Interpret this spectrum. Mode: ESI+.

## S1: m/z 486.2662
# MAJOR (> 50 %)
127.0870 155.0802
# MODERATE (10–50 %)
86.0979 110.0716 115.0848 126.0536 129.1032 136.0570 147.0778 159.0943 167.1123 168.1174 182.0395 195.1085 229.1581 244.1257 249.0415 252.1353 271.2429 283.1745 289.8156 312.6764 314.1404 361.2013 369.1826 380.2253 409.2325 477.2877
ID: By mass alone: 129.1032 C6H13N2O+, 127.0870 C6H11N2O+. Observed at 2.8 min.

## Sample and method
Source: Homo sapiens
MS platform: maXis
Material: sputum
Method: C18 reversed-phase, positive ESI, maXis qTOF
Dataset: Cross Sectional CF Sputum Samples
